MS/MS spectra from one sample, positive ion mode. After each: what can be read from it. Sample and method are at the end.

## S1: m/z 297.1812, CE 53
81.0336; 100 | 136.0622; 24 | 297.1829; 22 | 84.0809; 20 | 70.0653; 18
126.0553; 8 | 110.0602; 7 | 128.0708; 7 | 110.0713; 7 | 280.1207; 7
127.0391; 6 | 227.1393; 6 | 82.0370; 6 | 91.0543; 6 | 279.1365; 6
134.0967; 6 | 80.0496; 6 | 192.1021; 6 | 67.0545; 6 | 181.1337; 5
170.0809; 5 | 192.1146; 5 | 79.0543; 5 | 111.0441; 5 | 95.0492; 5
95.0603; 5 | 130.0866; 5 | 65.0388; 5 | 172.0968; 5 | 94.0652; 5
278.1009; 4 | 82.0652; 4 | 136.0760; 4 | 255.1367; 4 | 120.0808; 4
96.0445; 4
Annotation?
By mass alone: 136.0622 C5H6N5+, 134.0967 C9H12N+, 128.0708 C6H10NO2+, 127.0391 C6H7O3+, 126.0553 C6H8NO2+, 111.0441 C6H7O2+, 110.0713 C5H8N3+, 110.0602 C6H8NO+, 95.0603 C5H7N2+, 95.0492 C6H7O+, 91.0543 C7H7+, 84.0809 C5H10N+, 81.0336 C5H5O+, 80.0496 C5H6N+, 79.0543 C6H7+, 70.0653 C4H8N+, 67.0545 C5H7+. Commonly read as 136.0622 (protonated adenine), 84.0809 (lysine or pipecolate immonium), 70.0653 (proline immonium), though other structures fit. Ranked ion formulas (unconfirmed): C15H25N2O4+ (score 0.33, explains 76%). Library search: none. The spectrum may be mixed. Observed at 7.7 min.

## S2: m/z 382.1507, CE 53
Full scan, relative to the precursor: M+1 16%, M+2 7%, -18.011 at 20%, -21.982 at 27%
382.1493; 100 <C18H24NO8+ (precursor)> | 238.1068; 89 | 364.1393; 49 <C18H22NO7+> | 70.0654; 32 <C4H8N+> | 84.0809; 26 <C5H10N+>
91.0544; 25 <C7H7+> | 127.0393; 19 <C6H7O3+> | 80.0496; 18 <C5H6N+> | 81.0336; 17 <C5H5O+> | 65.0388; 16 <C5H5+>
95.0493; 14 <C6H7O+> | 67.0545; 14 <C5H7+> | 111.0443; 14 <C6H7O2+> | 284.1133; 13 <C13H18NO6+> | 178.0867; 13 <C10H12NO2+>
173.1291; 12 | 239.1102; 12 | 86.0966; 12 <C5H12N+> | 79.0544; 11 <C6H7+> | 116.0706; 11 <C5H10NO2+>
68.0497; 10 <C4H6N+> | 365.1389; 10 | 256.1176; 10 <C12H18NO5+> | 136.0753; 9 <C8H10NO+> | 106.0657; 9 <C7H8N+>
82.0653; 9 <C5H8N+> | 69.0337; 8 <C4H5O+> | 103.0543; 8 <C8H7+> | 130.0864; 8 <C6H12NO2+> | 83.0493; 7 <C5H7O+>
94.0654; 7 <C6H8N+> | 220.0971; 7 <C12H14NO3+> | 118.0657; 7 <C8H8N+> | 120.0811; 7 <C8H10N+> | 110.0714; 7
115.0545; 7 <C9H7+>
What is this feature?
Tentative composition C18H24NO8+. Estimated probability 0.76. Observed at 7.7 min.

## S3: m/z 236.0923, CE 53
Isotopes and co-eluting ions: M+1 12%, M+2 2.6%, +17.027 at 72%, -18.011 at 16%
110.0714; 100 | 236.0919; 92 <C12H14NO4+ (precursor)> | 120.0809; 78 <C8H10N+> | 111.0442; 57 <C6H7O2+> | 166.0865; 57 <C9H12NO2+>
70.0653; 51 <C4H8N+> | 83.0605; 39 | 82.0526; 32 | 91.0543; 28 <C7H7+> | 217.0962; 28
126.0552; 28 <C6H8NO2+> | 81.0337; 26 <C5H5O+> | 93.0449; 26 | 81.0448; 24 | 219.1136; 21
218.0797; 20 | 103.0544; 20 <C8H7+> | 83.0493; 18 <C5H7O+> | 95.0493; 14 <C6H7O+> | 107.0856; 13 <C8H11+>
79.0544; 13 <C6H7+> | 191.0823; 13 | 162.1031; 12 | 166.0626; 11 <C9H10O3+•> | 80.0495; 11 <C5H6N+>
95.0603; 10 | 94.0651; 10 <C6H8N+> | 190.0848; 10 | 93.0700; 10 <C7H9+> | 105.0700; 10 <C8H9+>
65.0388; 10 <C5H5+> | 119.0855; 10 <C9H11+> | 111.0554; 9 | 207.1258; 9 | 68.0497; 9 <C4H6N+>
145.0763; 9
What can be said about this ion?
Tentative composition C12H14NO4+. Estimated probability 0.57. Observed at 7.7 min.

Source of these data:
Species named by the depositors: Mus musculus
MS platform: Thermo Q Exactive Orbitrap
Study design: Germ-free NOD mice were colonized with stool microbiota from human trial participants who did or did not respond to short-chain fatty acid biotherapy. Stool metabolomes of the pups were compared between mice receiving responder and non-responder microbiota.
Sample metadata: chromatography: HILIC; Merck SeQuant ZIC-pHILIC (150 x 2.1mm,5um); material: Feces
Dataset: Human to mouse microbiota transfer model demonstrates disease-modifying effects of the short-chain fatty acid biotherapy modified microbiota
